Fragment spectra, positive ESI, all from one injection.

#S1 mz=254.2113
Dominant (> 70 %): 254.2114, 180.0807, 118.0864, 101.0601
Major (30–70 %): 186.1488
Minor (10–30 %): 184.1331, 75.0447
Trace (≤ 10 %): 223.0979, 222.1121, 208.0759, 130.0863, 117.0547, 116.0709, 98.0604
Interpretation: Ion formula C15H28NO2+; adduct and structure open. Retention time: 5.8 min.
Assigned peaks: 75.0447 = C3H7O2+ (C12H21N lost) | 101.0601 = C5H9O2+ (C10H19N lost) | 118.0864 = C5H12NO2+ (C10H16 lost) | 130.0863 = C6H12NO2+ (C9H16 lost) | 184.1331 = C10H18NO2+ (C5H10 lost) | 186.1488 = C10H20NO2+ (C5H8 lost) | 254.2114 = C15H28NO2+ (precursor)

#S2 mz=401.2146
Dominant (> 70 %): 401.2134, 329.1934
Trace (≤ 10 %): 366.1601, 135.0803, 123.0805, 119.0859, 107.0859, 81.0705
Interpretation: Tentative composition C18H34NaO8+. Retention time: 6.6 min.
Ranked candidates for C18H34O8 [M+Na]+: CCCCCCC(=O)OCCOCCOCCOCCOCCC(=O)O 23% | C=CC(=O)OCCOCCOCCOCCOCCOCCOCCC 5% | none of these 72%
Assigned peaks: 329.1934 = C15H30NaO6+ (C3H4O2 lost) | 401.2134 = C18H34NaO8+ (precursor)

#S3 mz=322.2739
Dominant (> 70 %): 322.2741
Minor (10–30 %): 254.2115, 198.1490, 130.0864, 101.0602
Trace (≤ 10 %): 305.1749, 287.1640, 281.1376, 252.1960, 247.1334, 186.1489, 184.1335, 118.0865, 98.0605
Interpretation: Likely formula C20H35NO2 ([M+H]+, ion C20H36NO2+). Retention time: 8.0 min.
Assigned peaks: 98.0605 = C5H8NO+ | 101.0602 = C5H9O2+ | 118.0865 = C5H12NO2+ | 130.0864 = C6H12NO2+ (C14H24 lost) | 184.1335 = C10H18NO2+ (C10H18 lost) | 186.1489 = C10H20NO2+ (C10H16 lost) | 198.1490 = C11H20NO2+ (C9H16 lost) | 252.1960 = C15H26NO2+ (C5H10 lost) | 254.2115 = C15H28NO2+ (C5H8 lost) | 322.2741 = C20H36NO2+ (precursor)

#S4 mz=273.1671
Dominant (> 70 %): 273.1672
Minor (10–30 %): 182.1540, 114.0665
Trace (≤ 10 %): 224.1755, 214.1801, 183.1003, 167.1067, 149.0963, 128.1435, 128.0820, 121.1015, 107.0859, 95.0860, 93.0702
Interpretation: Ion formula C12H26NaO5+; adduct and structure open. This ion alone may not settle the call. Retention time: 5.6 min.

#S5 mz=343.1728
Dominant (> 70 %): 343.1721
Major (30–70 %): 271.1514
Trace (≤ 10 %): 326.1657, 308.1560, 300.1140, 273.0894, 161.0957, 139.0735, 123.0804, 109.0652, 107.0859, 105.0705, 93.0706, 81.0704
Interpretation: Tentative composition C15H28NaO7+. This ion alone may not settle the call. Retention time: 5.7 min.
Assigned peaks: 271.1514 = C12H24NaO5+ (C3H4O2 lost) | 343.1721 = C15H28NaO7+ (precursor)

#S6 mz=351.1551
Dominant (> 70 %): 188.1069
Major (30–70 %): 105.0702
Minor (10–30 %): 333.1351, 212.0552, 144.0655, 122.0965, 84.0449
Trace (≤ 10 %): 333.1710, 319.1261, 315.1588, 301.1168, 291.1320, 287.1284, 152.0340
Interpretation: Small ions: 152.0340 C7H6NO3+, 144.0655 C6H10NO3+, 122.0965 C8H12N+, 105.0702 C8H9+, 84.0449 C4H6NO+. Ranked ion formulas (unconfirmed): C17H23N2O6+ (66% of fragment height). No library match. Retention time: 5.3 min.

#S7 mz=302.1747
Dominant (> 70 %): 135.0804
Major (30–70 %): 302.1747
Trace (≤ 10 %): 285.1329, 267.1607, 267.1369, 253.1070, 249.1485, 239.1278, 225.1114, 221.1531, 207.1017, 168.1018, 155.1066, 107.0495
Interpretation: Likely formula C18H20O3 ([M+NH4]+, ion C18H24NO3+). Retention time: 6.0 min.
Assigned peaks: 107.0495 = C7H7O+ (C11H17NO2 lost) | 135.0804 = C9H11O+ (C9H13NO2 lost) | 302.1747 = C18H24NO3+ (precursor)

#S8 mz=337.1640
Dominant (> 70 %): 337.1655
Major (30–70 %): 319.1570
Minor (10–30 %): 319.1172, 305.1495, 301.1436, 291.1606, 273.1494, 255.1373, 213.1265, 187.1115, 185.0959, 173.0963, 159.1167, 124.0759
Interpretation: Likely formula C18H24O6 ([M+H]+, ion C18H25O6+). Retention time: 5.1 min.
Assigned peaks: 159.1167 = C12H15+ (C6H10O6 lost) | 173.0963 = C12H13O+ (C6H12O5 lost) | 185.0959 = C13H13O+ (C5H12O5 lost) | 187.1115 = C13H15O+ (C5H10O5 lost) | 255.1373 = C17H19O2+ (CH6O4 lost) | 273.1494 = C17H21O3+ (CH2O2 + H2O lost) | 301.1436 = C18H21O4+ (2 H2O lost) | 337.1655 = C18H25O6+ (precursor)

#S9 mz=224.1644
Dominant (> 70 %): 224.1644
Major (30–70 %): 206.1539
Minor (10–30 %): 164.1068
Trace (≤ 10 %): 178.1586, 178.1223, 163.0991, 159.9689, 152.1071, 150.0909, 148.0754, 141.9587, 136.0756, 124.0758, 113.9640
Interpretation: Likely formula C13H21NO2 ([M+H]+, ion C13H22NO2+). Retention time: 7.9 min.
Assigned peaks: 150.0909 = C9H12NO+ (C4H10O lost) | 152.1071 = C9H14NO+ (C4H8O lost) | 164.1068 = C10H14NO+ (C3H8O lost) | 178.1223 = C11H16NO+ (C2H6O lost) | 206.1539 = C13H20NO+ (H2O lost) | 224.1644 = C13H22NO2+ (precursor)

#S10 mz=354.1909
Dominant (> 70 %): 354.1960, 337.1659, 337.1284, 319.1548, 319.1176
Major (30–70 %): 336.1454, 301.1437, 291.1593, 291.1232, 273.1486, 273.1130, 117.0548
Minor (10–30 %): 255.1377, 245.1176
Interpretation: Precursor loses NH3 to 337.1659, H2O + NH3 to 319.1548. Small ions: 117.0548 C5H9O3+. Formula: undetermined. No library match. Retention time: 4.9 min.

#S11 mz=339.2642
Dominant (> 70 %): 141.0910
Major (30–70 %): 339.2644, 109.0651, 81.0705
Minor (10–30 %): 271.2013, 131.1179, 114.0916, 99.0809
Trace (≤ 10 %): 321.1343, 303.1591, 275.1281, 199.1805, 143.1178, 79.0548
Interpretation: Tentative composition C19H35N2O3+. Retention time: 5.1 min.
Assigned peaks: 79.0548 = C6H7+ | 81.0705 = C6H9+ | 99.0809 = C6H11O+ | 109.0651 = C7H9O+ | 114.0916 = C6H12NO+ | 131.1179 = C6H15N2O+ | 141.0910 = C8H13O2+ (C11H22N2O lost) | 143.1178 = C7H15N2O+ (C12H20O2 lost) | 199.1805 = C11H23N2O+ (C8H12O2 lost) | 271.2013 = C14H27N2O3+ (C5H8 lost) | 339.2644 = C19H35N2O3+ (precursor)

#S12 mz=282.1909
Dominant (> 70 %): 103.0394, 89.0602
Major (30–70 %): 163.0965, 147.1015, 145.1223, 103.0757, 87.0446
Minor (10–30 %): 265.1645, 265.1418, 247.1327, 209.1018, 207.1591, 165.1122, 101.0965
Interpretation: Tentatively 2-[2-[2-(2-butoxyethoxy)ethoxy]ethoxy]acetic acid, CCCCOCCOCCOCCOCC(=O)O (C12H24O6, [M+NH4]+). Retention time: 5.8 min.
Ranked candidates for C12H24O6 [M+NH4]+: 2-[2-[2-(2-butoxyethoxy)ethoxy]ethoxy]acetic acid, CCCCOCCOCCOCCOCC(=O)O 51% | none of these 49%
Assigned peaks: 87.0446 = C4H7O2+ (C8H21NO4 lost) | 89.0602 = C4H9O2+ (C8H19NO4 lost) | 101.0965 = C6H13O+ (C6H15NO5 lost) | 103.0394 = C4H7O3+ (C8H21NO3 lost) | 103.0757 = C5H11O2+ (C7H17NO4 lost) | 145.1223 = C8H17O2+ (C4H11NO4 lost) | 147.1015 = C7H15O3+ (C5H13NO3 lost) | 163.0965 = C7H15O4+ (C5H13NO2 lost) | 165.1122 = C7H17O4+ (C5H11NO2 lost) | 207.1591 = C10H23O4+ (C2H5NO2 lost) | 209.1018 = C8H17O6+ (C4H11N lost) | 265.1645 = C12H25O6+ (NH3 lost)

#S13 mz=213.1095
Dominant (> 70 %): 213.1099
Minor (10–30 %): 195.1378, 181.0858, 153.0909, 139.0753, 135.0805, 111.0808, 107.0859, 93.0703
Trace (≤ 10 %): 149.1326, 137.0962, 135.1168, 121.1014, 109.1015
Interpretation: Tentative composition C9H18NaO4+. Retention time: 6.8 min.
Assigned peaks: 93.0703 = C7H9+ (C2H9NaO4 lost) | 107.0859 = C8H11+ (CH7NaO4 lost) | 109.1015 = C8H13+ (CH5NaO4 lost) | 111.0808 = C7H11O+ (C2H7NaO3 lost) | 121.1014 = C9H13+ (H5NaO4 lost) | 135.0805 = C9H11O+ (H7NaO3 lost) | 137.0962 = C9H13O+ (H5NaO3 lost) | 139.0753 = C8H11O2+ (CH7NaO2 lost) | 153.0909 = C9H13O2+ (H5NaO2 lost) | 213.1099 = C9H18NaO4+ (precursor)

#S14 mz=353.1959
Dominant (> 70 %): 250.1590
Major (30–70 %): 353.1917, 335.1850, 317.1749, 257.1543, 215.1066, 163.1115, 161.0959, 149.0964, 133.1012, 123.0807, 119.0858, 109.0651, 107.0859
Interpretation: Precursor loses H2O to 335.1850, 2 H2O to 317.1749. Small ions: 163.1115 C11H15O+, 161.0959 C11H13O+, 149.0964 C10H13O+, 123.0807 C8H11O+, 119.0858 C9H11+, 109.0651 C7H9O+, 107.0859 C8H11+. Formula: undetermined. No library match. Retention time: 7.3 min.

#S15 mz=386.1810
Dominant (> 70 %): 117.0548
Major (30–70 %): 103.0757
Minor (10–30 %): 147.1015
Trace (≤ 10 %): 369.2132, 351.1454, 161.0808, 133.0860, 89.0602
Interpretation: Likely formula C18H24O8 ([M+NH4]+, ion C18H28NO8+). Retention time: 4.9 min.
Assigned peaks: 103.0757 = C5H11O2+ | 117.0548 = C5H9O3+ | 147.1015 = C7H15O3+ | 161.0808 = C7H13O4+

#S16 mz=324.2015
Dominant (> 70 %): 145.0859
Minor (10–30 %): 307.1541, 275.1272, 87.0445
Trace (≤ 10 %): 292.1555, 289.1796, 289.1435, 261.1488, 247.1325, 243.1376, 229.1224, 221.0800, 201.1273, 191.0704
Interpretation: Tentative composition C14H30NO7+. Retention time: 7.5 min.
Assigned peaks: 87.0445 = C4H7O2+ | 145.0859 = C7H13O3+ (C7H17NO4 lost)

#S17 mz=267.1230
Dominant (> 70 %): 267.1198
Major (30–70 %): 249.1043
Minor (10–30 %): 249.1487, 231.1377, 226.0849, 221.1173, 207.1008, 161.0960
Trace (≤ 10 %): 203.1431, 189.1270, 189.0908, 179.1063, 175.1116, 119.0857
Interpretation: Precursor loses CH2O2 to 221.1173. Small ions: 119.0857 C9H11+. Formula: undetermined. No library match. Retention time: 5.3 min.

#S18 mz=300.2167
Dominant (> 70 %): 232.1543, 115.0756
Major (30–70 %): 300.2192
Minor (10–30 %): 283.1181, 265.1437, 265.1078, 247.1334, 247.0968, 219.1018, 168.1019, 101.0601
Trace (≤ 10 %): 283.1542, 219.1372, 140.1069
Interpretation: Precursor loses C5H8 to 232.1543. Ranked ion formulas (unconfirmed): C16H30NO4+ (53% of fragment height). The first would be C16H29NO4 as [M+H]+. If C16H30NO4+: fragments: 232.1543 C11H22NO4+, 219.1372 C14H19O2+, 168.1019 C9H14NO2+, 140.1069 C8H14NO+, 115.0756 C6H11O2+, 101.0601 C5H9O2+. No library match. Retention time: 5.3 min.

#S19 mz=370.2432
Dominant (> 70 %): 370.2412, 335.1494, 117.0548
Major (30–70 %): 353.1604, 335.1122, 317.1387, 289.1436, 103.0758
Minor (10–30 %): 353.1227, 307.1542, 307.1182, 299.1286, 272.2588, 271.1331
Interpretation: Small ions: 117.0548 C5H9O3+, 103.0758 C5H11O2+. Formula: undetermined. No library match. Retention time: 4.6 min.

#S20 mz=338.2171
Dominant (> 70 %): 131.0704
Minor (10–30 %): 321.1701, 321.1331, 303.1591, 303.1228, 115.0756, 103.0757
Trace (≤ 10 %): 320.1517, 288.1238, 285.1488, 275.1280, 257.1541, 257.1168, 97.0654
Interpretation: Tentative composition C15H32NO7+. The call may need more than this one scan. Retention time: 5.7 min.
Assigned peaks: 97.0654 = C6H9O+ | 103.0757 = C5H11O2+ | 115.0756 = C6H11O2+ | 131.0704 = C6H11O3+

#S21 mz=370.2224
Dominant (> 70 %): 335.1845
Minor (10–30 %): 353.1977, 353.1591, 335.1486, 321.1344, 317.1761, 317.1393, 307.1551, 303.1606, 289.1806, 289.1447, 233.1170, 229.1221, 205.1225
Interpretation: Likely formula C19H28O6 ([M+NH4]+, ion C19H32NO6+). Retention time: 7.3 min.

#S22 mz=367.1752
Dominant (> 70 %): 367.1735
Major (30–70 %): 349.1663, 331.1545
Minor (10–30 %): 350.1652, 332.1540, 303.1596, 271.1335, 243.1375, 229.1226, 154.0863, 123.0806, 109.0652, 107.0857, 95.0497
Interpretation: Likely formula C19H26O7 ([M+H]+, ion C19H27O7+). Retention time: 5.7 min.
Assigned peaks: 95.0497 = C6H7O+ | 107.0857 = C8H11+ | 109.0652 = C7H9O+ | 123.0806 = C8H11O+ | 229.1226 = C15H17O2+ (C4H10O5 lost) | 243.1375 = C16H19O2+ (C3H8O5 lost) | 271.1335 = C17H19O3+ (C2H8O4 lost) | 303.1596 = C18H23O4+ (CH2O2 + H2O lost) | 331.1545 = C19H23O5+ (2 H2O lost) | 367.1735 = C19H27O7+ (precursor)

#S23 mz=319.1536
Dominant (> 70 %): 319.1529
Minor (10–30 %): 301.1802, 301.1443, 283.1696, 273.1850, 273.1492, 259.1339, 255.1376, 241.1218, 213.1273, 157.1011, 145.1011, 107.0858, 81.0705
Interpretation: Likely formula C18H22O5 ([M+H]+, ion C18H23O5+). Retention time: 7.5 min.
Assigned peaks: 81.0705 = C6H9+ | 107.0858 = C8H11+ | 145.1011 = C11H13+ (C7H10O5 lost) | 157.1011 = C12H13+ (C6H10O5 lost) | 213.1273 = C15H17O+ (C3H6O4 lost) | 241.1218 = C16H17O2+ (C2H6O3 lost) | 255.1376 = C17H19O2+ (CH2O2 + H2O lost) | 259.1339 = C16H19O3+ (C2H4O2 lost) | 273.1492 = C17H21O3+ (CH2O2 lost) | 301.1443 = C18H21O4+ (H2O lost) | 319.1529 = C18H23O5+ (precursor)

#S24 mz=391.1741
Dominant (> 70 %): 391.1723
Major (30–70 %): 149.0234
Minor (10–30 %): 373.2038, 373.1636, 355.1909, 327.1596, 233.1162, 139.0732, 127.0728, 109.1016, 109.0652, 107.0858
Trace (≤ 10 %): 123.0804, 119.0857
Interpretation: Precursor loses H2O to 373.1636, CH2O2 + H2O to 327.1596. Small ions: 123.0804 C8H11O+, 119.0857 C9H11+, 109.1016 C8H13+, 109.0652 C7H9O+, 107.0858 C8H11+. Formula: undetermined. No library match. Retention time: 6.9 min.

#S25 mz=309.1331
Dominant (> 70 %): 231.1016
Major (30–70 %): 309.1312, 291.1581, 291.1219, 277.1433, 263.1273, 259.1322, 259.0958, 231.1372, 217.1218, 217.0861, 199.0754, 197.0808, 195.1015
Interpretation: Likely formula C16H20O6 ([M+H]+, ion C16H21O6+). Retention time: 7.2 min.
Assigned peaks: 195.1015 = C11H15O3+ (C5H6O3 lost) | 197.0808 = C10H13O4+ (C6H8O2 lost) | 199.0754 = C13H11O2+ (C3H10O4 lost) | 217.0861 = C13H13O3+ (C3H8O3 lost) | 217.1218 = C14H17O2+ (C2H4O4 lost) | 231.1016 = C14H15O3+ (C2H6O3 lost) | 259.0958 = C15H15O4+ (CH6O2 lost) | 263.1273 = C15H19O4+ (CH2O2 lost) | 309.1312 = C16H21O6+ (precursor)

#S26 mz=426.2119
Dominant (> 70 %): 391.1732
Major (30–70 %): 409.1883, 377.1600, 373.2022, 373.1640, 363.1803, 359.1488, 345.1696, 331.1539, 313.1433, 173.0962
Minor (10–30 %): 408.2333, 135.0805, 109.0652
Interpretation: Likely formula C21H28O8 ([M+NH4]+, ion C21H32NO8+). Retention time: 6.8 min.
Assigned peaks: 109.0652 = C7H9O+ | 135.0805 = C9H11O+ | 173.0962 = C12H13O+ | 313.1433 = C19H21O4+ (C2H11NO4 lost) | 331.1539 = C19H23O5+ (C2H9NO3 lost) | 345.1696 = C20H25O5+ (CH7NO3 lost) | 359.1488 = C20H23O6+ (CH9NO2 lost) | 363.1803 = C20H27O6+ (CH5NO2 lost) | 373.1640 = C21H25O6+ (2 H2O + NH3 lost) | 377.1600 = C20H25O7+ (CH7NO lost)

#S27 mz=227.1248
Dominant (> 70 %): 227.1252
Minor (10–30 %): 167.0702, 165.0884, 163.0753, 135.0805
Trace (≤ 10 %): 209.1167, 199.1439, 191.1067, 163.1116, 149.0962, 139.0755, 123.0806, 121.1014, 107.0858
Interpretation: Tentative composition C10H20NaO4+. This ion alone may not settle the call. Retention time: 4.6 min.
Assigned peaks: 107.0858 = C8H11+ (C2H9NaO4 lost) | 121.1014 = C9H13+ (CH7NaO4 lost) | 123.0806 = C8H11O+ (C2H9NaO3 lost) | 135.0805 = C9H11O+ (CH9NaO3 lost) | 139.0755 = C8H11O2+ (C2H9NaO2 lost) | 149.0962 = C10H13O+ (H7NaO3 lost) | 165.0884 = C8H14NaO2+ (C2H6O2 lost) | 227.1252 = C10H20NaO4+ (precursor)

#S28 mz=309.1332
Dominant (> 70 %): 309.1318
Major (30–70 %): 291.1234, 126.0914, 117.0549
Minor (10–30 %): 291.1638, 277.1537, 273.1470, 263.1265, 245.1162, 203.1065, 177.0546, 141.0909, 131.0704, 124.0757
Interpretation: Tentative composition C16H21O6+. Retention time: 5.2 min.
Assigned peaks: 117.0549 = C5H9O3+ (C11H12O3 lost) | 131.0704 = C6H11O3+ (C10H10O3 lost) | 141.0909 = C8H13O2+ (C8H8O4 lost) | 177.0546 = C10H9O3+ (C6H12O3 lost) | 203.1065 = C13H15O2+ (C3H6O4 lost) | 291.1234 = C16H19O5+ (H2O lost) | 309.1318 = C16H21O6+ (precursor)

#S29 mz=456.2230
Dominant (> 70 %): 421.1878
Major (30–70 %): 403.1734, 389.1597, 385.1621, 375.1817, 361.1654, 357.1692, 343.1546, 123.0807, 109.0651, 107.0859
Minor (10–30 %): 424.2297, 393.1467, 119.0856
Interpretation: Ion formula C22H34NO9+; adduct and structure open. Retention time: 6.2 min.
Assigned peaks: 107.0859 = C8H11+ | 109.0651 = C7H9O+ | 119.0856 = C9H11+ | 123.0807 = C8H11O+ | 343.1546 = C20H23O5+ (C2H11NO4 lost) | 357.1692 = C21H25O5+ (CH9NO4 lost) | 361.1654 = C20H25O6+ (C2H9NO3 lost) | 375.1817 = C21H27O6+ (CH7NO3 lost) | 389.1597 = C21H25O7+ (CH9NO2 lost)

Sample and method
Source given for the study: environmental samples
MS platform: Q Exactive
Preparation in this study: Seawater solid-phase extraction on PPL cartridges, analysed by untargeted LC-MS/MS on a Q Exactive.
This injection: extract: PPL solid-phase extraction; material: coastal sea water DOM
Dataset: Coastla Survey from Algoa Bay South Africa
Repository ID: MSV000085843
